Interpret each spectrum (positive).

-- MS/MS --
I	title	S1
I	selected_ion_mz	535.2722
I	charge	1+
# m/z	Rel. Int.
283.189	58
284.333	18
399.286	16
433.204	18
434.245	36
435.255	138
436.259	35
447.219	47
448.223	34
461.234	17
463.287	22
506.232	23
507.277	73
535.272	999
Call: Losses from the precursor: CO to 507.277. RT 420 s.

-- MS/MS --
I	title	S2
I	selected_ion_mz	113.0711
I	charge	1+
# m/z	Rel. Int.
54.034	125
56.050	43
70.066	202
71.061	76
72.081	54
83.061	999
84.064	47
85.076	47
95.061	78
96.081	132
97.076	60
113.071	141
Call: Ion C5H9N2O+, likely [M+H]+ of C5H8N2O; structure open. (p = 0.77). RT 406 s.
Peak formulas, by exact mass: 54.034 C3H4N+ | 56.050 C3H6N+ | 70.066 C4H8N+ | 71.061 C3H7N2+ | 83.061 C4H7N2+ | 85.076 C4H9N2+ | 95.061 C5H7N2+ | 113.071 C5H9N2O+ (precursor)

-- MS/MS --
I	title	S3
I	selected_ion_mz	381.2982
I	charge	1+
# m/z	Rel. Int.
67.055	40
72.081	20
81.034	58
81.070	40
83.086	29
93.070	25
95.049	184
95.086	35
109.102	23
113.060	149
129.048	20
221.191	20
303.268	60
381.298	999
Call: Small ions: 113.060 C6H9O2+, 109.102 C8H13+, 95.086 C7H11+, 95.049 C6H7O+, 93.070 C7H9+, 83.086 C6H11+, 81.070 C6H9+, 81.034 C5H5O+, 72.081 C4H10N+, 67.055 C5H7+. RT 412 s.

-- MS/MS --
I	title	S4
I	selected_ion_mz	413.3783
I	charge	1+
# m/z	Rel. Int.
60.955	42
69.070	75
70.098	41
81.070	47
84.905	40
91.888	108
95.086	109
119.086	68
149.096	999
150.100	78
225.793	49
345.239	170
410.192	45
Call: Tentative formulas, best first: C29H49O+ 0.76. Under C29H49O+: peaks explained: 149.096 C10H13O+, 119.086 C9H11+, 95.086 C7H11+, 81.070 C6H9+, 69.070 C5H9+. RT 417 s.

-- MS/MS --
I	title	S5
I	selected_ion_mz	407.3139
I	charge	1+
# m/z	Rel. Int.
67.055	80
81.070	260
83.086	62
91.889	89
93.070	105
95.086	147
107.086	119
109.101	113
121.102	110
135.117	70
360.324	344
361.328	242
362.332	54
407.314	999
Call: Small ions: 135.117 C10H15+, 121.102 C9H13+, 109.101 C8H13+, 107.086 C8H11+, 95.086 C7H11+, 93.070 C7H9+, 83.086 C6H11+, 81.070 C6H9+, 67.055 C5H7+. RT 419 s.

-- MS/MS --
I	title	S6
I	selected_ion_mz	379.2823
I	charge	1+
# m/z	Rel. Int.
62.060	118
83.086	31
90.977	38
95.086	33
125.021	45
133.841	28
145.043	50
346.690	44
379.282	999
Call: Small ions: 95.086 C7H11+, 83.086 C6H11+, 62.060 C2H8NO+. RT 419 s.

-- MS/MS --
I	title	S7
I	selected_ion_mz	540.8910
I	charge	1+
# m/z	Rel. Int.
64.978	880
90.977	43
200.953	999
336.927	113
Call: Likely inorganic or metal-containing ion. (p = 0.80). RT 413 s.

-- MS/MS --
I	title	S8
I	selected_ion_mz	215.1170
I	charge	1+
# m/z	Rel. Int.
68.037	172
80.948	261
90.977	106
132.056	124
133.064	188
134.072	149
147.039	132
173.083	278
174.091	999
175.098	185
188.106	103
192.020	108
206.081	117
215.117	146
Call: Losses from the precursor: HCN to 188.106. Small ions: 173.083 C9H9N4+. RT 410 s.

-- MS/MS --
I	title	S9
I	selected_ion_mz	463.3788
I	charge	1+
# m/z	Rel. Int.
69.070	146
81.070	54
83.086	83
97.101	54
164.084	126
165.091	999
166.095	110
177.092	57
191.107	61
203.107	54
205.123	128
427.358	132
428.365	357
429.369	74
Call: [M+H]+ of C29H50O4; a weak lead is Cc1c(C)c2c(c(C)c1O)CCC(C)(CCCC(C)CCCC(C)(O)CCCC(C)(C)O)O2 or something close to it. (p = 0.51). RT 408 s.
Peak formulas, by exact mass: 69.070 C5H9+ | 81.070 C6H9+ | 83.086 C6H11+ | 97.101 C7H13+ | 164.084 C10H12O2+• | 165.091 C10H13O2+ | 177.092 C11H13O2+ | 191.107 C12H15O2+ | 203.107 C13H15O2+ | 205.123 C13H17O2+ | 427.358 C29H47O2+ | 428.365 C29H48O2+•
Structure candidates for C29H50O4 [M+H]+, most likely first: Cc1c(C)c2c(c(C)c1O)CCC(C)(CCCC(C)CCCC(C)(O)CCCC(C)(C)O)O2 0.15 | Cc1c(C)c2c(c(C)c1O)CCC(C)(CCCC(C)CC(O)CC(C)CCCC(C)(C)O)O2 0.05 | other 0.80

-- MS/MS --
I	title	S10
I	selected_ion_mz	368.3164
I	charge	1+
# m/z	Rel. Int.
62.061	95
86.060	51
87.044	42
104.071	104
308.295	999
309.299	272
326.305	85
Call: [M+H]+ of C22H41NO3; a weak lead is 2-[[(Z)-octadec-9-enoyl]amino]ethyl acetate, CCCCCCCCC=CCCCCCCCC(=O)NCCOC(C)=O or something close to it. Likely class: Fatty Acyls. (p = 0.61). RT 408 s.
Peak formulas, by exact mass: 62.061 C2H8NO+ | 86.060 C4H8NO+ | 87.044 C4H7O2+ | 104.071 C4H10NO2+ | 308.295 C20H38NO+ | 326.305 C20H40NO2+
Structure candidates for C22H41NO3 [M+H]+, most likely first: 2-[[(Z)-octadec-9-enoyl]amino]ethyl acetate, CCCCCCCCC=CCCCCCCCC(=O)NCCOC(C)=O 0.61 | other 0.39

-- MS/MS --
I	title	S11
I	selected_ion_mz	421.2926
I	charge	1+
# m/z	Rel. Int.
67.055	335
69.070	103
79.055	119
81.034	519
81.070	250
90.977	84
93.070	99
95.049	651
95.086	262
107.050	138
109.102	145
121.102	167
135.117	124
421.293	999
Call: Ion formula probably C23H42NaO5+. (p = 0.63). RT 416 s.
Peak formulas, by exact mass: 67.055 C5H7+ | 69.070 C5H9+ | 79.055 C6H7+ | 81.034 C5H5O+ | 81.070 C6H9+ | 93.070 C7H9+ | 95.049 C6H7O+ | 95.086 C7H11+ | 107.050 C7H7O+ | 109.102 C8H13+ | 121.102 C9H13+ | 135.117 C10H15+ | 421.293 C23H42NaO5+ (precursor)

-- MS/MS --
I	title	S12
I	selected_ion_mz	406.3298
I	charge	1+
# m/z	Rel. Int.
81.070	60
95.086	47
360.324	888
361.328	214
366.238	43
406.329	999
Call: Losses from the precursor: CH2O2 to 360.324. Small ions: 95.086 C7H11+, 81.070 C6H9+. RT 420 s.

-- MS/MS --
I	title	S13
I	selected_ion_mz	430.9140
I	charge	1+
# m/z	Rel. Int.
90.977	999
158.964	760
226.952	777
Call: Reads as salt cluster ion (C6H6O12Na7+). (p = 0.84). RT 407 s.

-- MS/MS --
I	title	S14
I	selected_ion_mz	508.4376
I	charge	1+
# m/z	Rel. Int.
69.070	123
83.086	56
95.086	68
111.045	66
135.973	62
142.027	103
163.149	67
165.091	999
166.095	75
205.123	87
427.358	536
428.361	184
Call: Tentative formulas, best first: C31H58NO4+ 0.70. Under C31H58NO4+: fragment formulas: 427.358 C29H47O2+, 205.123 C13H17O2+, 165.091 C10H13O2+, 163.149 C12H19+, 111.045 C6H7O2+, 95.086 C7H11+, 83.086 C6H11+, 69.070 C5H9+. RT 408 s.

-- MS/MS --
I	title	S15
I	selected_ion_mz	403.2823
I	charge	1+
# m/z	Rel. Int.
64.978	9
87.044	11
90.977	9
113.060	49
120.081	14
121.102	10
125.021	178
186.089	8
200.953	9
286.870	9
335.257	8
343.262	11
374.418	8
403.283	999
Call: Ion C23H40NaO4+, likely [M+Na]+ of C23H40O4; structure open. A better scan would help confirm this. (p = 0.77). RT 411 s.
Peak formulas, by exact mass: 87.044 C4H7O2+ | 113.060 C6H9O2+ | 121.102 C9H13+ | 125.021 C4H6NaO3+ | 335.257 C19H36NaO3+ | 343.262 C21H36NaO2+ | 403.283 C23H40NaO4+ (precursor)
Structure candidates for C23H40O4 [M+Na]+, most likely first: Persin, CCCCCC=CCC=CCCCCCCCC(=O)CC(O)COC(C)=O 0.24 | other 0.76

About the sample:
Mass spectrometer: maXis II
Study design: A demonstration dataset of food samples (meats, citrus, legumes, lettuces) plus NIST reference samples, analysed by LC-MS for foodomics. The runs cover different foods and no treatment design.
Run type: standard
Dataset: Foodomics - Workshop Dataset
Keywords: Foodomics
Accession: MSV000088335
